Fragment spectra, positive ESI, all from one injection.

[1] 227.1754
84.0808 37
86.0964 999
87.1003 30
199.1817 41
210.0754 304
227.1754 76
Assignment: [M+H-H2O]+ of C12H24N2O3; a weak lead is Leucylleucine, CC(C)CC(N)C(=O)NC(CC(C)C)C(=O)O or something close to it. Likely class: Carboxylic acids and derivatives. Observed at 79 s.
Peak assignments: 227.1754 = precursor | 86.0964 = C5H12N+
Candidates, with the chance of each: Leucylleucine, CC(C)CC(N)C(=O)NC(CC(C)C)C(=O)O as [M+H-H2O]+ 0.14 | Cyclo(L-leucyl-leucyl), CC(C)CC1NC(=O)C(CC(C)C)NC1=O as [M+H]+ 0.14 | other 0.72

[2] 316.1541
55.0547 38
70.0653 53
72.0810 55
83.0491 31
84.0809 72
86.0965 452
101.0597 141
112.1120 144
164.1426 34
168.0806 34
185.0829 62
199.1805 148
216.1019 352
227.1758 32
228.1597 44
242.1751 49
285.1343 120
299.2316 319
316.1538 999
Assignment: Tentative composition C18H22NO4+. Observed at 80 s.
Peak assignments: 316.1538 = precursor | 216.1019 = C13H14NO2+ | 185.0829 = C12H11NO+• | 168.0806 = C12H10N+ | 164.1426 = C11H18N+ | 112.1120 = C7H14N+ | 101.0597 = C5H9O2+ | 86.0965 = C5H12N+ | 84.0809 = C5H10N+ | 83.0491 = C5H7O+ | 72.0810 = C4H10N+ | 70.0653 = C4H8N+ | 55.0547 = C4H7+

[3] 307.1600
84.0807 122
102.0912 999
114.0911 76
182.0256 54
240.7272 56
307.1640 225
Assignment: Low-mass fragments fit 114.0911 C6H12NO+, 102.0912 C5H12NO+, 84.0807 C5H10N+. Observed at 78 s.

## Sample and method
Sample origin: Mus musculus
MS platform: Q Exactive
Preparation in this study: Stool extracted with methanol-water (1:1); LC-MS/MS on Q Exactive, C18 reverse phase column, positive mode, sulfa drug internal standards.
Study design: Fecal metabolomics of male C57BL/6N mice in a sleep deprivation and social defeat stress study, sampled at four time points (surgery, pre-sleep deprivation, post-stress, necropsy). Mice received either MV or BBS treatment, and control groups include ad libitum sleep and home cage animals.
Extract: methanol-water (1:1)
Time: necropsy
Treatment: BBS (control)
Sleep: sleep deprivation
Material: stool
Latitude and longitude as deposited: 42.06 N, 87.67 W
Method: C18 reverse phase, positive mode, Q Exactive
Strain: C57BL/6N
Dataset: ONR Primary - Stool
